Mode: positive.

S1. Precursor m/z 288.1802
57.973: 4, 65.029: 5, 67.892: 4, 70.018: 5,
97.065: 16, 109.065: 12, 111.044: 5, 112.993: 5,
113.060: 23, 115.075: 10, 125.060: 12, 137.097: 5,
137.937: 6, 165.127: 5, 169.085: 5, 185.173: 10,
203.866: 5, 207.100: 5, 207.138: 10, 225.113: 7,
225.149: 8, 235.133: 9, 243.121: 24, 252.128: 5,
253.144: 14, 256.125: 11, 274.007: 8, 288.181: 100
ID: Best ion formula, uncertain: C14H26NO5+. Confidence 0.68. Eluted at 285 s.
Fragment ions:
  97.065: C6H9O+ (loss of C8H17NO4)
  109.065: C7H9O+ (loss of C7H17NO4)
  111.044: C6H7O2+ (loss of C8H19NO3)
  113.060: C6H9O2+ (loss of C8H17NO3)
  115.075: C6H11O2+ (loss of C8H15NO3)
  125.060: C7H9O2+ (loss of C7H17NO3)
  137.097: C9H13O+ (loss of C5H13NO4)
  165.127: C11H17O+ (loss of C3H9NO4)
  169.085: C9H13O3+ (loss of C5H13NO2)
  207.138: C13H19O2+ (loss of CH7NO3)
  235.133: C14H19O3+ (loss of 2 H2O + NH3)
  243.121: C12H19O5+ (loss of C2H7N)
  288.181: C14H26NO5+ precursor

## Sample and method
MS platform: LTQ Orbitrap Elite
Sample metadata: material: sea spray aerosol on filter; run type: standard
Project: IB2020 Ocean-Air transport Non-targted MS/MS pos/neg mode (Full Dataset)
